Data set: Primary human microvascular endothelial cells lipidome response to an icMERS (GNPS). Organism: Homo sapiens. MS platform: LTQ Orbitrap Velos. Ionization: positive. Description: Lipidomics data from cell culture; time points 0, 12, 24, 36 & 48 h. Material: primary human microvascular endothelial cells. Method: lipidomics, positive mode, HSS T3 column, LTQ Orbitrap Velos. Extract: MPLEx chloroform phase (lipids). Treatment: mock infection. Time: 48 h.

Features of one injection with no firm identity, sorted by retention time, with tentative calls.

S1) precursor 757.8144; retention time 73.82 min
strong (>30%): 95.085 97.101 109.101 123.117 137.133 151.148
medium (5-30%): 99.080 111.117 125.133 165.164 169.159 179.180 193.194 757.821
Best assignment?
Candidate ion formulas, none certain: C53H105O+ (98% of fragment height). If right, neutral C53H104O, [M+H]+. Assuming C53H105O+: fragments: 193.194 C14H25+, 179.180 C13H23+, 169.159 C11H21O+, 165.164 C12H21+, 151.148 C11H19+, 137.133 C10H17+, 125.133 C9H17+, 123.117 C9H15+, 111.117 C8H15+, 109.101 C8H13+, 99.080 C6H11O+, 97.101 C7H13+, 95.085 C7H11+. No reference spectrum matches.

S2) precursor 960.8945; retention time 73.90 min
strong (>30%): 577.570 605.613 633.640 661.660 687.690 943.881
medium (5-30%): 603.680 [C43H87+] 659.667 [C45H87O2+] 715.739
weak (<5%): 549.532 631.647 689.689 925.881
What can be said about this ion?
Ion formula probably C61H118NO6+.

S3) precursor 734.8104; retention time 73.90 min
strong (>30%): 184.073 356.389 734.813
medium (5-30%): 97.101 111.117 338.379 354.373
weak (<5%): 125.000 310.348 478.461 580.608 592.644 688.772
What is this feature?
Fragments with one fitting formula: 111.117 C8H15+, 97.101 C7H13+. No confident formula. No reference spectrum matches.

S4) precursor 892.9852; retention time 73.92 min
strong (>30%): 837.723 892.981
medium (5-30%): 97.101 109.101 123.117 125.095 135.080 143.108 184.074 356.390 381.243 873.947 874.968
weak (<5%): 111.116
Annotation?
Fragments with one fitting formula: 123.117 C9H15+, 111.116 C8H15+, 109.101 C8H13+, 97.101 C7H13+. No confident formula. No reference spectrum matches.

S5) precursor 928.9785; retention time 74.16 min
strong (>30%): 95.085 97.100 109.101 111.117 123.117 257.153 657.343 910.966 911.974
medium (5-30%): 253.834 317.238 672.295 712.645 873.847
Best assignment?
Neutral losses: H2O to 910.966. Fragments with one fitting formula: 123.117 C9H15+, 111.117 C8H15+, 109.101 C8H13+, 97.100 C7H13+, 95.085 C7H11+. No confident formula. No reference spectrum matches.

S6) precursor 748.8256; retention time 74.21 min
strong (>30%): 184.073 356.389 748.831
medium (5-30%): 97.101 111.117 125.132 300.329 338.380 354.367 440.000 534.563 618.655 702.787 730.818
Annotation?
Neutral losses: H2O to 730.818, C2H6O to 702.787. Fragments with one fitting formula: 125.132 C9H17+, 111.117 C8H15+, 97.101 C7H13+. No confident formula. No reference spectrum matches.

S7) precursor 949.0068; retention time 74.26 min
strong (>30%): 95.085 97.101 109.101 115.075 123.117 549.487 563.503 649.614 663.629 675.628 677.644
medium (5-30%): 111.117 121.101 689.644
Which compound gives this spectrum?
Fragments with one fitting formula: 123.117 C9H15+, 121.101 C9H13+, 111.117 C8H15+, 109.101 C8H13+, 97.101 C7H13+, 95.085 C7H11+. No confident formula. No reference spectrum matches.

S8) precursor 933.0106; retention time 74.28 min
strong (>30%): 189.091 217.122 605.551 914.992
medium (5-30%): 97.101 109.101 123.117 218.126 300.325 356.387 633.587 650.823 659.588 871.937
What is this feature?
Fragments with one fitting formula: 123.117 C9H15+, 109.101 C8H13+, 97.101 C7H13+. No confident formula. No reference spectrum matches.

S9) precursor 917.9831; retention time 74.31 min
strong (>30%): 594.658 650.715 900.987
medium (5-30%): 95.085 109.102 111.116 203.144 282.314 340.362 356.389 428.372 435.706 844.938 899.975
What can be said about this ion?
Neutral losses: H2O to 899.975. Fragments with one fitting formula: 111.116 C8H15+, 109.102 C8H13+, 95.085 C7H11+. No confident formula. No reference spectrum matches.

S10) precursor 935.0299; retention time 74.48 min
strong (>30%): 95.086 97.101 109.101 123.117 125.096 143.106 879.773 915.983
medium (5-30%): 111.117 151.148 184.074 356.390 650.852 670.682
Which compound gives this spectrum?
Fragments with one fitting formula: 151.148 C11H19+, 123.117 C9H15+, 111.117 C8H15+, 109.101 C8H13+, 97.101 C7H13+, 95.086 C7H11+. No confident formula. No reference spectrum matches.

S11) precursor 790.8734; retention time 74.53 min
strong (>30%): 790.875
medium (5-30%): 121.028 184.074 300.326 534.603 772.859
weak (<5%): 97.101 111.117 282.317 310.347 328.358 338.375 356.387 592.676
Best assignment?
Fragments with one fitting formula: 111.117 C8H15+, 97.101 C7H13+. No confident formula. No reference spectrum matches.

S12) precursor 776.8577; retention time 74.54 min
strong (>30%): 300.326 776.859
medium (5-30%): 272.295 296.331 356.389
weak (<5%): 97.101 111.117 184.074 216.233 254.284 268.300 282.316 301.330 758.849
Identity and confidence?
Neutral losses: H2O to 758.849. Fragments with one fitting formula: 97.101 C7H13+. No confident formula. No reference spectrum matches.

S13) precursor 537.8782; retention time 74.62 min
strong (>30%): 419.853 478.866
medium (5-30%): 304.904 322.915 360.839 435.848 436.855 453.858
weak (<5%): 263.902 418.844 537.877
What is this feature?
Likely inorganic or metal-containing ion.

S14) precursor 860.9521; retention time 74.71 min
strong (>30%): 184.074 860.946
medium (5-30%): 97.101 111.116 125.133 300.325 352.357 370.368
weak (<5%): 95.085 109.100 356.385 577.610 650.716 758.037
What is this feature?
Fragments with one fitting formula: 125.133 C9H17+, 111.116 C8H15+, 109.100 C8H13+, 97.101 C7H13+, 95.085 C7H11+. No confident formula. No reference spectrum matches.

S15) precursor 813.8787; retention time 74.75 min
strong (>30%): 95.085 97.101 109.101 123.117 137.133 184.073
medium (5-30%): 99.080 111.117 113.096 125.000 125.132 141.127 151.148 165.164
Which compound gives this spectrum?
Fragments with one fitting formula: 165.164 C12H21+, 151.148 C11H19+, 137.133 C10H17+, 125.132 C9H17+, 123.117 C9H15+, 113.096 C7H13O+, 111.117 C8H15+, 109.101 C8H13+, 97.101 C7H13+, 95.085 C7H11+. No confident formula. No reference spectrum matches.

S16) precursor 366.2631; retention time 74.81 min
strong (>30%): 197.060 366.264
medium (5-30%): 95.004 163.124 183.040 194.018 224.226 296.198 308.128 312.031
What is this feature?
Ion formula probably C21H36NO4+. This scan alone may not settle the call.

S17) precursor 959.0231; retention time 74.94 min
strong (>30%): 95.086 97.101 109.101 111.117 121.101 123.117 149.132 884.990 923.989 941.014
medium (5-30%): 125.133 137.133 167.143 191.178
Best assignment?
Neutral losses: H2O to 941.014, H2O + NH3 to 923.989. Fragments with one fitting formula: 149.132 C11H17+, 137.133 C10H17+, 125.133 C9H17+, 123.117 C9H15+, 121.101 C9H13+, 111.117 C8H15+, 109.101 C8H13+, 97.101 C7H13+, 95.086 C7H11+. No confident formula. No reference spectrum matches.

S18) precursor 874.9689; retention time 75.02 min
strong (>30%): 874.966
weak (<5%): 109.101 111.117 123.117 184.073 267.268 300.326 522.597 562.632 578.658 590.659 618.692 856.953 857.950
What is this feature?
Fragments with one fitting formula: 123.117 C9H15+, 111.117 C8H15+, 109.101 C8H13+. No confident formula. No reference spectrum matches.

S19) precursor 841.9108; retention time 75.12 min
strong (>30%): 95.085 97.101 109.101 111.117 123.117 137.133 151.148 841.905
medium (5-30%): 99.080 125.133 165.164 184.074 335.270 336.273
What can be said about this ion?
Fragments with one fitting formula: 165.164 C12H21+, 151.148 C11H19+, 137.133 C10H17+, 125.133 C9H17+, 123.117 C9H15+, 111.117 C8H15+, 109.101 C8H13+, 97.101 C7H13+, 95.085 C7H11+. No confident formula. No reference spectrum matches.

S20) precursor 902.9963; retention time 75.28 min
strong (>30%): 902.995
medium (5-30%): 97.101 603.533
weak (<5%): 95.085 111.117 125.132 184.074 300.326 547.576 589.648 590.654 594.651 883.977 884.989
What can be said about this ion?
Neutral losses: H2O to 884.989. Fragments with one fitting formula: 125.132 C9H17+, 111.117 C8H15+, 97.101 C7H13+, 95.085 C7H11+. No confident formula. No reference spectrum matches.

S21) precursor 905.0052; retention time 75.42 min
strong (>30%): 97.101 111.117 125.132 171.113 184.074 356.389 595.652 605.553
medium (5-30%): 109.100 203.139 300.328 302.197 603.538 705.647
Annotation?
Fragments with one fitting formula: 125.132 C9H17+, 111.117 C8H15+, 97.101 C7H13+. No confident formula. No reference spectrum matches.

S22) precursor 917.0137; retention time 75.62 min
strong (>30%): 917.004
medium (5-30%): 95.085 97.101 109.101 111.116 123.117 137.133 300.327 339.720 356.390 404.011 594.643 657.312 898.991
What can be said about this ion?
Fragments with one fitting formula: 137.133 C10H17+, 123.117 C9H15+, 111.116 C8H15+, 109.101 C8H13+, 97.101 C7H13+, 95.085 C7H11+. No confident formula. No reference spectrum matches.

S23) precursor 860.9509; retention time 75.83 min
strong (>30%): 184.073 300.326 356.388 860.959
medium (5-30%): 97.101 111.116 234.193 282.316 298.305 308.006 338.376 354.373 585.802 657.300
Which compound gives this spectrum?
Fragments with one fitting formula: 111.116 C8H15+, 97.101 C7H13+. No confident formula. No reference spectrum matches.

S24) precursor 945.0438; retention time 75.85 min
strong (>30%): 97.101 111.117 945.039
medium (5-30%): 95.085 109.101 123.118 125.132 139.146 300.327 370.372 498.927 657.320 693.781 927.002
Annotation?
Fragments with one fitting formula: 125.132 C9H17+, 123.118 C9H15+, 111.117 C8H15+, 109.101 C8H13+, 97.101 C7H13+, 95.085 C7H11+. No confident formula. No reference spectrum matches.

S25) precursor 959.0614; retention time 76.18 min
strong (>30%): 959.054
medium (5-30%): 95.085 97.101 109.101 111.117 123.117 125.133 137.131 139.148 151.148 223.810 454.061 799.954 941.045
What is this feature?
Fragments with one fitting formula: 151.148 C11H19+, 139.148 C10H19+, 125.133 C9H17+, 123.117 C9H15+, 111.117 C8H15+, 109.101 C8H13+, 97.101 C7H13+, 95.085 C7H11+. No confident formula. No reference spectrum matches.

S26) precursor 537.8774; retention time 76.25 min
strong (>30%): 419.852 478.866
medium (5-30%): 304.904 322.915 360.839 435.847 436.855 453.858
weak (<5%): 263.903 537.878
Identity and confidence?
Likely inorganic or metal-containing ion.

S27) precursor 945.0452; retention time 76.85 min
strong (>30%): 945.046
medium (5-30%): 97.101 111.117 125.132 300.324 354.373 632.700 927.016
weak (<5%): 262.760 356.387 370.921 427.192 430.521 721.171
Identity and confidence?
Fragments with one fitting formula: 125.132 C9H17+, 111.117 C8H15+, 97.101 C7H13+. No confident formula. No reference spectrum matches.

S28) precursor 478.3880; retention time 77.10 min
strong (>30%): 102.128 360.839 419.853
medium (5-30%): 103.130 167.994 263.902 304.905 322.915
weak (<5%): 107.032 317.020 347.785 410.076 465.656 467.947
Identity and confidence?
Ion formula probably C29H52NO4+. This scan alone may not settle the call. Much of the strong signal is not assigned to this ion.

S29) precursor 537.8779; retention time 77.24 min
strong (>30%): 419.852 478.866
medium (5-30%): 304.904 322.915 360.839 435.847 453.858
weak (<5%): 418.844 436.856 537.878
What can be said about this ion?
Likely inorganic or metal-containing ion.
